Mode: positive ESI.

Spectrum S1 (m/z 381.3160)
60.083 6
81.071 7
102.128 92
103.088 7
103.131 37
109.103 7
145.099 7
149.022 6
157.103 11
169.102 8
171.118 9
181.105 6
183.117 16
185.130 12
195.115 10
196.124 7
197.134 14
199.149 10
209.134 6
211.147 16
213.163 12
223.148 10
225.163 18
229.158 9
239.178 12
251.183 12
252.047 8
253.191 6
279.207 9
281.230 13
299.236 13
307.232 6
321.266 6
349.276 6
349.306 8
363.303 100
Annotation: Losses from the precursor: H2O to 363.303. Small ions: 102.128 C6H16N+. Formula: undetermined. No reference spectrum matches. Observed at 3.5 min.

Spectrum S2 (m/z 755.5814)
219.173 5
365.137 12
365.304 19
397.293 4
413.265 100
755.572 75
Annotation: Tentative formulas, best first: C41H80N4O6P+, score 0.22. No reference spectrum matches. Observed at 3.5 min.

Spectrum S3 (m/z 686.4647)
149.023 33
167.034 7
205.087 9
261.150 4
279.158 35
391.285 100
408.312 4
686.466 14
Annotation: Best ion formula, uncertain: C40H64NO8+. This ion alone may not settle the call. Observed at 3.6 min.
Peak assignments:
149.023: C8H5O3+
167.034: C8H7O4+
205.087: C12H13O3+
279.158: C16H23O4+
391.285: C24H39O4+
408.312: C24H42NO4+
686.466: C40H64NO8+ (precursor)

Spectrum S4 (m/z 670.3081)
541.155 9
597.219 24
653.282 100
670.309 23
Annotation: Losses from the precursor: NH3 to 653.282. Tentative formulas, best first: C32H48NO14+, score 0.81. The first would be C32H44O14 as [M+NH4]+. Assuming C32H48NO14+: main product ions: 653.282 C32H45O14+, 597.219 C28H37O14+, 541.155 C24H29O14+. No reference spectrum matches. Observed at 3.7 min.

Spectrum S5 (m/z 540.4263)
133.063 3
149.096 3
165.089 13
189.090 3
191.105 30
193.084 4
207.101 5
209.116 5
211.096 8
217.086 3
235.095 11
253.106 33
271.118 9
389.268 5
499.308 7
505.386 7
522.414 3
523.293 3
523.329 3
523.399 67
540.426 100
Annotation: Best ion formula, uncertain: C31H58NO6+. Observed at 3.7 min.
Peak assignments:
149.096: C10H13O+
189.090: C12H13O2+
191.105: C12H15O2+
207.101: C12H15O3+
211.096: C11H15O4+
217.086: C13H13O3+
235.095: C13H15O4+
253.106: C13H17O5+
271.118: C13H19O6+
505.386: C31H53O5+
522.414: C31H56NO5+
523.399: C31H55O6+
540.426: C31H58NO6+ (precursor)

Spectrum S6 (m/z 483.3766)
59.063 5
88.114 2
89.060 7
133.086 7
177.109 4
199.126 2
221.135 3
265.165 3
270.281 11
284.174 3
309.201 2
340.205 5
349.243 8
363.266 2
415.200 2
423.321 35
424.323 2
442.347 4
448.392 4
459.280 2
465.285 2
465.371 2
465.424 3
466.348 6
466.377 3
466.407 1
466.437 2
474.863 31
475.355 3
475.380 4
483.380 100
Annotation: Losses from the precursor: NH3 to 466.348. Small ions: 133.086 C6H13O3+, 89.060 C4H9O2+. Possible markers: 133.086 (polyethylene glycol unit), 89.060 (polyethylene glycol unit). Formula: undetermined. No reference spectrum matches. Observed at 3.8 min.

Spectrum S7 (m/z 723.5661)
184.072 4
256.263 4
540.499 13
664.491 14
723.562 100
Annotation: Probably SM 33:0;O4, C38H79N2O8P, as [M+H]+. Observed at 3.8 min.
Peak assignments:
256.263: C16H34NO+
540.499: C33H66NO4+
664.491: C35H71NO8P+
723.562: C38H80N2O8P+ (precursor)

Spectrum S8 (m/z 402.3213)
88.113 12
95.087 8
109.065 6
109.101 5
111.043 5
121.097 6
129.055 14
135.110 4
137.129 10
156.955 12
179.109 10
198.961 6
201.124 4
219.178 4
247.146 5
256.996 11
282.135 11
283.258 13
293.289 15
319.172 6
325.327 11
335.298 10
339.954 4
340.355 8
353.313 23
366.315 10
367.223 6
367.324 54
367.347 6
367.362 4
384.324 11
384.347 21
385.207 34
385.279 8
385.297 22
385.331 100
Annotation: Small ions: 129.055 C6H9O3+, 109.065 C7H9O+, 88.113 C5H14N+. Formula: undetermined. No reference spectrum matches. Observed at 3.9 min.

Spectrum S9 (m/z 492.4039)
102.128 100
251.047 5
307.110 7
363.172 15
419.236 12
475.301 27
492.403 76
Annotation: Small ions: 102.128 C6H16N+. Tentative formulas, best first: C30H54NO4+, score 0.17. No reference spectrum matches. Observed at 3.9 min.

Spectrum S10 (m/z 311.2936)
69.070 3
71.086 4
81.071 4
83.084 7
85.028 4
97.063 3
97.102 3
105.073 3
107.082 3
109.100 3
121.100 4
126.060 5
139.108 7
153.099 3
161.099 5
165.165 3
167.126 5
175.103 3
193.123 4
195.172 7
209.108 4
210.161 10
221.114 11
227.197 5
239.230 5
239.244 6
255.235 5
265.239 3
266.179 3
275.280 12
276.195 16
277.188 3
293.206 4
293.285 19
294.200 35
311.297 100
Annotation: Small ions: 85.028 C4H5O2+, 71.086 C5H11+, 69.070 C5H9+. Formula: undetermined. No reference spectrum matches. Observed at 3.9 min.

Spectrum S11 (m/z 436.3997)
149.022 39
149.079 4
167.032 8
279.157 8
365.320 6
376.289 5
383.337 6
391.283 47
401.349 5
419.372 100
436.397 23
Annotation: Likely formula C24H50O5 ([M+NH4]+, ion C24H54NO5+). Likely class: Organooxygen compounds. Observed at 3.9 min.
Peak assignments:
419.372: C24H51O5+
436.397: C24H54NO5+ (precursor)
Candidates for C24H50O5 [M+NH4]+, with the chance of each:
2-[2-[2-(2-hexadecoxyethoxy)ethoxy]ethoxy]ethanol, CCCCCCCCCCCCCCCCOCCOCCOCCOCCO: 0.38
other: 0.62

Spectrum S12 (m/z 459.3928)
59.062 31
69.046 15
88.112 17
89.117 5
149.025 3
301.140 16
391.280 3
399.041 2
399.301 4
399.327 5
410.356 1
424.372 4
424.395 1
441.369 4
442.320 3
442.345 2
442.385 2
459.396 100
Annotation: Best ion formula, uncertain: C29H51N2O2+. This ion alone may not settle the call. Observed at 4.1 min.

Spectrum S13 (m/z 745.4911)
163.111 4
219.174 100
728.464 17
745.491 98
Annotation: [M+NH4]+ of C44H61N3O6; best candidate, uncertain: CC(C)(C)c1cc(Cn2c(=O)n(Cc3cc(C(C)(C)C)c(O)c(C(C)(C)C)c3)c(=O)n(Cc3cc(C(C)(C)C)c(O)c(C(C)(C)C)c3)c2=O)ccc1O. Likely class: Benzene and substituted derivatives. Observed at 4.2 min.
Peak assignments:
163.111: C11H15O+
219.174: C15H23O+
728.464: C44H62N3O6+
745.491: C44H65N4O6+ (precursor)
Candidates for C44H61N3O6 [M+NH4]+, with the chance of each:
CC(C)(C)c1cc(Cn2c(=O)n(Cc3cc(C(C)(C)C)c(O)c(C(C)(C)C)c3)c(=O)n(Cc3cc(C(C)(C)C)c(O)c(C(C)(C)C)c3)c2=O)ccc1O: 0.67
other: 0.33

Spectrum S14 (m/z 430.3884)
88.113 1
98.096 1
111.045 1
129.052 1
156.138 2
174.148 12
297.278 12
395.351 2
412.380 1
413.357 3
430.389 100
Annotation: Likely formula C25H51NO4 ([M+H]+, ion C25H52NO4+). Likely class: Fatty Acyls. Observed at 4.3 min.
Peak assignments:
98.096: C6H12N+
156.138: C9H18NO+
297.278: C19H37O2+
395.351: C25H47O3+
412.380: C25H50NO3+
430.389: C25H52NO4+ (precursor)
Candidates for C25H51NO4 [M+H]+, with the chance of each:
CCCCCCCCCCCCCCCC(=O)OC(C)CN(CC(C)O)CC(C)O (in silico): 0.17
other: 0.83

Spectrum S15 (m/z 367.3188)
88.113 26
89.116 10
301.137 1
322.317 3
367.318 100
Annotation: The ion is C21H44NaO3+. This ion alone may not settle the call. Observed at 4.3 min.

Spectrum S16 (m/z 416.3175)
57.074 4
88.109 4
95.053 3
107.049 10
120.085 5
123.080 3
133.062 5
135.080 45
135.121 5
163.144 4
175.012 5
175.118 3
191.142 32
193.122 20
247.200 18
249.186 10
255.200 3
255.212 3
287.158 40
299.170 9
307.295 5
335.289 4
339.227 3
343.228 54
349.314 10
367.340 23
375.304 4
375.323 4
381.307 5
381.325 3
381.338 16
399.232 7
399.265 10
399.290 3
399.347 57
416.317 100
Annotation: Best ion formula, uncertain: C26H42NO3+. A better scan would help confirm this. Observed at 4.3 min.

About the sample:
Method: QTOF positive mode
Run type: pooled QC
Title: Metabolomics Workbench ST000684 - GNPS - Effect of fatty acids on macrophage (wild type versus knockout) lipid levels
